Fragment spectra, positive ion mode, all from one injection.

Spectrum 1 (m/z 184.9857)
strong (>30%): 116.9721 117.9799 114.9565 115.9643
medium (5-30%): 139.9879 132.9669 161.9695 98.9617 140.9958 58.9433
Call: Reads as inorganic or metal-containing ion. Confidence 0.80. Eluted at 7.1 min.

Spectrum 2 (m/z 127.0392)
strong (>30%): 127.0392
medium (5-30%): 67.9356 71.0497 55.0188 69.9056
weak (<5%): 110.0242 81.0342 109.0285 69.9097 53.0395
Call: The ion is C6H7O3+. Eluted at 7.1 min.

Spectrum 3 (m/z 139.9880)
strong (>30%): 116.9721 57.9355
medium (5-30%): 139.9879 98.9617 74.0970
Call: Reads as inorganic or metal-containing ion. Confidence 0.80. Eluted at 7.1 min.

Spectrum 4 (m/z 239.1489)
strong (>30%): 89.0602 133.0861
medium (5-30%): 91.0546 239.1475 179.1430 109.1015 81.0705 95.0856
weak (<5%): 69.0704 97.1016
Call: [M+H]+ of C10H22O6, probably pentaethylene glycol, OCCOCCOCCOCCOCCO. Class: Organooxygen compounds. Confidence 0.86. Eluted at 7.1 min.
Assigned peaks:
69.0704 C5H9+
81.0705 C6H9+
89.0602 C4H9O2+ from *CCOCCO
91.0546 C7H7+
95.0856 C7H11+
109.1015 C8H13+
133.0861 C6H13O3+ from *CCOCCOCCO
239.1475 C10H23O6+ precursor
Possible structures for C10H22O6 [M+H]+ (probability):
pentaethylene glycol, OCCOCCOCCOCCOCCO, p=0.86
none of these, p=0.14

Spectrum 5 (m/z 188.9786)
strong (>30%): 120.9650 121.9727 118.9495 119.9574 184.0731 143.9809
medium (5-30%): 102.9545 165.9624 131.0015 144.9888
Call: Reads as inorganic or metal-containing ion. Confidence 0.80. Eluted at 7.1 min.

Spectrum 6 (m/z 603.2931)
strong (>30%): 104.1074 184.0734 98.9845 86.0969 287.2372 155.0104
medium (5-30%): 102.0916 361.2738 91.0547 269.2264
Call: Low-mass fragments fit 104.1074 C5H14NO+, 102.0916 C5H12NO+, 91.0547 C7H7+, 86.0969 C5H12N+. Often a marker: 104.1074 (choline), 91.0547 (benzyl or tropylium); isomers are possible. No formula scored well. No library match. Eluted at 7.1 min.

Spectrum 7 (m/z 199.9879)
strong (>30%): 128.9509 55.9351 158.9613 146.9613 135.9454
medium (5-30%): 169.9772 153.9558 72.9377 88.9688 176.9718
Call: Reads as inorganic or metal-containing ion. Confidence 0.80. Eluted at 7.2 min.

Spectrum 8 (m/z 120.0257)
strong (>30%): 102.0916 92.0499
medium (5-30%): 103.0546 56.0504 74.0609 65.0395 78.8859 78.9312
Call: No formula scored well. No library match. Eluted at 7.2 min.

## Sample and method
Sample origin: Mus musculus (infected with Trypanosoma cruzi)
Instrument: Q Exactive
Method: polar C18, positive mode, Q Exactive
Treatment: benznidazole
Material: blood plasma
Latitude and longitude as deposited: 35.19 N, 97.44 W
Health: acute Chagas disease
Extract: methanol (100%)
Project: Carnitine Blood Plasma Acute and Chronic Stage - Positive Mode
